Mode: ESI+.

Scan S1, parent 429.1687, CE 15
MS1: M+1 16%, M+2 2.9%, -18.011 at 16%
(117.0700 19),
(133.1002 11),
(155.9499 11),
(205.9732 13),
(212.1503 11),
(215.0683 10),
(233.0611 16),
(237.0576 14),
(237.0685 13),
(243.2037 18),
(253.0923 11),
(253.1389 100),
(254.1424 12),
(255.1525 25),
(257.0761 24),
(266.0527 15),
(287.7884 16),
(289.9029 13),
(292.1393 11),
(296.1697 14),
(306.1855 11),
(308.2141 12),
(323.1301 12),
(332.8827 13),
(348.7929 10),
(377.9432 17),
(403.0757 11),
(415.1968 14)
Best ion formula, uncertain: C18H30NaO10+. This scan alone may not settle the call. Much of the strong signal is not assigned to this ion. Retention 4.7 min.

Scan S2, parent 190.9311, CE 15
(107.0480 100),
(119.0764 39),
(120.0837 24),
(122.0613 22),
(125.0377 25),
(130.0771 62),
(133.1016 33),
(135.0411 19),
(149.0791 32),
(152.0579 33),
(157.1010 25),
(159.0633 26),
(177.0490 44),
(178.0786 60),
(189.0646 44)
Unassigned. The spectrum may be mixed. Retention 4.7 min.

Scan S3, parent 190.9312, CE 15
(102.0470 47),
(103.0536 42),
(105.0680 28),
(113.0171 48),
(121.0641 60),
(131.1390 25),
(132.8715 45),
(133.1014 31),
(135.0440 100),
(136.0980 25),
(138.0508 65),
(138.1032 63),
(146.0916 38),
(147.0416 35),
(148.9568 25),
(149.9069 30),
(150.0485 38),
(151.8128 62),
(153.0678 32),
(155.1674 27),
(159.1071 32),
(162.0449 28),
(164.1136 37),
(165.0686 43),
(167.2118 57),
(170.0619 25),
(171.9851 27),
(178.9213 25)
No annotation. Retention 5.2 min.

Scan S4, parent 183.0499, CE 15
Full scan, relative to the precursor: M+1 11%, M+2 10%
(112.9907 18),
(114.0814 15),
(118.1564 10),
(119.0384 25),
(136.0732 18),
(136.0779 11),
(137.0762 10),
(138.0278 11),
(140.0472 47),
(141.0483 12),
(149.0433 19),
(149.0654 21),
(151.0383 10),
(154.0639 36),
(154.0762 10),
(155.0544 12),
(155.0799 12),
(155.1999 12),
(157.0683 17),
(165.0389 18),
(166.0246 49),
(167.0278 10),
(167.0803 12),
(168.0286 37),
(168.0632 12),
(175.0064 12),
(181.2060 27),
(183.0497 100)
Composition C6H7N4O3+; not identified further. This scan alone may not settle the call. Much of the strong signal is not assigned to this ion. Retention 1.4 min.

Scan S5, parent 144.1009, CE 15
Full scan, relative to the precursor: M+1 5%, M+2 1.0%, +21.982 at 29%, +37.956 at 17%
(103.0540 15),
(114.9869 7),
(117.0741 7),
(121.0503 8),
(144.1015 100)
Best ion formula, uncertain: C7H14NO2+. This scan alone may not settle the call. Retention 1.1 min.

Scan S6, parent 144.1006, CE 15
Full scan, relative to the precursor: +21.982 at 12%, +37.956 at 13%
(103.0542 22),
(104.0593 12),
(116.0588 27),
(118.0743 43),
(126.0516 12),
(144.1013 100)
Best ion formula, uncertain: C7H14NO2+. This scan alone may not settle the call. Retention 5.3 min.

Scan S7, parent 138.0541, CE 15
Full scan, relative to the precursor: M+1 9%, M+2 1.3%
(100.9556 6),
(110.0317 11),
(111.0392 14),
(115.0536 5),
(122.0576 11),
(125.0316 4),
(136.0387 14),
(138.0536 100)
Best ion formula, uncertain: C7H8NO2+. This scan alone may not settle the call. Retention 1.0 min.

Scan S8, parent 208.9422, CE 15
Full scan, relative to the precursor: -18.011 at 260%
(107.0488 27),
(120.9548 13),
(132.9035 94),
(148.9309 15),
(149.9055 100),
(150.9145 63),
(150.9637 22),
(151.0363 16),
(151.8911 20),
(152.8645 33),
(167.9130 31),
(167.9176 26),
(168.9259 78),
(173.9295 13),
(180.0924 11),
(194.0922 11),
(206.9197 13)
Reads as inorganic or metal-containing ion. This scan alone may not settle the call. Estimated probability 0.74. Retention 0.1 min.

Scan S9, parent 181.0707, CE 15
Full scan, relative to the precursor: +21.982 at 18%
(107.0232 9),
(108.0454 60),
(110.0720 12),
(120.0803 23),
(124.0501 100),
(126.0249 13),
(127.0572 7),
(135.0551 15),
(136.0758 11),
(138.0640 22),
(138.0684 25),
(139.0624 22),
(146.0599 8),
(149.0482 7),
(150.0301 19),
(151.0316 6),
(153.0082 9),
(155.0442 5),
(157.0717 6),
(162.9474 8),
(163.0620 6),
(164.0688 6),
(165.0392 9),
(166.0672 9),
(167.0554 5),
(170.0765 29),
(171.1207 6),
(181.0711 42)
Composition C7H9N4O2+; not identified further. This scan alone may not settle the call. Estimated probability 0.97. Retention 0.9 min.
Peak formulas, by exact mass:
107.0232 C5H3N2O+
108.0454 C6H6NO+
110.0720 C5H8N3+
124.0501 C5H6N3O+
139.0624 C5H7N4O+
150.0301 C6H4N3O2+
163.0620 C7H7N4O+
167.0554 C6H7N4O2+
181.0711 C7H9N4O2+ (precursor)
Structure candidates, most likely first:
5-Acetylamino-6-amino-3-methyluracil, CC(=O)Nc1c(N)[nH]c(=O)n(C)c1=O as [M+H-H2O]+: 0.30
Paraxanthine, Cn1c(O)nc2ncn(C)c2c1=O as [M+H]+: 0.05
Theophylline, Cn1c(=O)c2[nH]cnc2n(C)c1=O as [M+H]+: 0.05
other: 0.60

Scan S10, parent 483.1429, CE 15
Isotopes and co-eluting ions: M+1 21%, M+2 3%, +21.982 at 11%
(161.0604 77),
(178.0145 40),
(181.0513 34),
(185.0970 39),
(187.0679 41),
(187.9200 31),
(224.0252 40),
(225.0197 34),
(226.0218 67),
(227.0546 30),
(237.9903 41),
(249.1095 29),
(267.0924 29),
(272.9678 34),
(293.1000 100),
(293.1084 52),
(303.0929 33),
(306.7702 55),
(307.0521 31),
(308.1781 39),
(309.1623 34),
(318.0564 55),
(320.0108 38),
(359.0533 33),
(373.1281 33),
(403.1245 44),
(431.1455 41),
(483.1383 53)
Best ion formula, uncertain: C20H28NaO12+. This scan alone may not settle the call. Retention 4.0 min.

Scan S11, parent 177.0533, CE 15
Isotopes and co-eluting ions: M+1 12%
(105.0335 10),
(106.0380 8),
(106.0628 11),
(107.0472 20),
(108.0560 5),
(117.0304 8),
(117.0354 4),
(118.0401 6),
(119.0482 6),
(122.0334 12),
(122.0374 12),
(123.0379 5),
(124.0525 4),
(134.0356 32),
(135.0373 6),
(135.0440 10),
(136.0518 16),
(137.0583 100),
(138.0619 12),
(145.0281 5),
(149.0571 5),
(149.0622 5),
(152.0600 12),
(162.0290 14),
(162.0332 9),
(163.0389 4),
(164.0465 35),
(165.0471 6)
Composition C10H9O3+; not identified further. This scan alone may not settle the call. Retention 2.2 min.

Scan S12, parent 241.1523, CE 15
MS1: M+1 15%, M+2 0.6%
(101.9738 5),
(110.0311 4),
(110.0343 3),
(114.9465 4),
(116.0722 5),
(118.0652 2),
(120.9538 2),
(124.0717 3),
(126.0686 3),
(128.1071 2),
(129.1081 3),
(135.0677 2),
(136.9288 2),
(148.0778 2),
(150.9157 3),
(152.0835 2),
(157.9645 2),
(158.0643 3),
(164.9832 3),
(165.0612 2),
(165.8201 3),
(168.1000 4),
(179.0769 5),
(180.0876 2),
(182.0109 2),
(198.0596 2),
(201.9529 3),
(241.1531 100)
Best ion formula, uncertain: C12H21N2O3+. This scan alone may not settle the call. Retention 1.0 min.

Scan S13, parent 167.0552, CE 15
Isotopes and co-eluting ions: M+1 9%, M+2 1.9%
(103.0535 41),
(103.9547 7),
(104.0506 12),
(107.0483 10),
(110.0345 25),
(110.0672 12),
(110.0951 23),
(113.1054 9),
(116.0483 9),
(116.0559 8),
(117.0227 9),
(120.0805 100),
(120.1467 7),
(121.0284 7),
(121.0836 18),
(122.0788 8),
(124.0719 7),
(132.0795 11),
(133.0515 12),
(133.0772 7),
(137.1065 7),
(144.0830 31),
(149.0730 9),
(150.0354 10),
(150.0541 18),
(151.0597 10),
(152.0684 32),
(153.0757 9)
Composition C6H7N4O2+; not identified further. This scan alone may not settle the call. Much of the strong signal is not assigned to this ion. Retention 1.8 min.

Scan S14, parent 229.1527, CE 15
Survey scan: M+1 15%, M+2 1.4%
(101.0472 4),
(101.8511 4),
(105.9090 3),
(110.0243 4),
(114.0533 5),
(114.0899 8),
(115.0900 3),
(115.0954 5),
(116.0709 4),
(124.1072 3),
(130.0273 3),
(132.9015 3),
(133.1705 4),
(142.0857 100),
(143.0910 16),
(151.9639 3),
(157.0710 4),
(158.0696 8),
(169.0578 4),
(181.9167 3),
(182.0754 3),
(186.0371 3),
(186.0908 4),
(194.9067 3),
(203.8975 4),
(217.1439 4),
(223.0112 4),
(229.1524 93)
Tentative formulas, best first: C11H21N2O3+ 0.10. Retention 1.3 min.

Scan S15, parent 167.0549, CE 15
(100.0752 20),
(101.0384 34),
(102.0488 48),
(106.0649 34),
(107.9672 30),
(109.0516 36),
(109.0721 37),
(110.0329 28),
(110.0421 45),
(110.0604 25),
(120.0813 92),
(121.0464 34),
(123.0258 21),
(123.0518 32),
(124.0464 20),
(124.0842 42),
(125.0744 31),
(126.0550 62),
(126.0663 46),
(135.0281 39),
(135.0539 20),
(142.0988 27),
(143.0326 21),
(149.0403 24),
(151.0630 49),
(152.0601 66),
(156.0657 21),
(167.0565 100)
Best ion formula, uncertain: C6H7N4O2+. This scan alone may not settle the call. Much of the strong signal is not assigned to this ion. Retention 1.3 min.

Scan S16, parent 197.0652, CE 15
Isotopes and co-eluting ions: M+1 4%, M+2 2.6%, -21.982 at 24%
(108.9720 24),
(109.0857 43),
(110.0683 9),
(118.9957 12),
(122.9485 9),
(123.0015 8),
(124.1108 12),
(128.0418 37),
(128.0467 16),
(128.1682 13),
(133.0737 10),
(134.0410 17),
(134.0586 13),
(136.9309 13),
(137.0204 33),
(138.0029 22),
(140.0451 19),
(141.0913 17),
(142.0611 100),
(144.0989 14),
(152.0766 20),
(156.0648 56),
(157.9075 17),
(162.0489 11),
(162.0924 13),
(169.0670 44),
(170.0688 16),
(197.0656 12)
Composition C7H9N4O3+; not identified further. This scan alone may not settle the call. Retention 1.6 min.

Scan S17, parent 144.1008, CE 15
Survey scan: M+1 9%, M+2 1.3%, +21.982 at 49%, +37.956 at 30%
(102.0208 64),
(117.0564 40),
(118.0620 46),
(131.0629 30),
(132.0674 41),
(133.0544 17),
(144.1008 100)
Best ion formula, uncertain: C7H14NO2+. This scan alone may not settle the call. Much of the strong signal is not assigned to this ion. Retention 1.6 min.

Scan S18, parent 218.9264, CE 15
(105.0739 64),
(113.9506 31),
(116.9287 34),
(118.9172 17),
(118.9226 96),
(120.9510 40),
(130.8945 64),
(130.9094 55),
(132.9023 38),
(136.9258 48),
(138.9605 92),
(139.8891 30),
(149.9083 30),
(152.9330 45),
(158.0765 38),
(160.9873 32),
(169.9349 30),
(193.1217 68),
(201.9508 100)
Neutral losses: HPO3 to 138.9605, H3PO4 to 120.9510. Retention 0.2 min.

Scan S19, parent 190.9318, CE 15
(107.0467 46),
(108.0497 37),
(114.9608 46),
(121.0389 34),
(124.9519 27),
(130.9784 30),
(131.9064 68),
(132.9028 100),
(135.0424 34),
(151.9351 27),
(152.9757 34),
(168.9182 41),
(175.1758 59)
Reads as inorganic or metal-containing ion. This scan alone may not settle the call. Estimated probability 0.78. Retention 0.4 min.

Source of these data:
MS platform: Waters SYNAPT G2-S
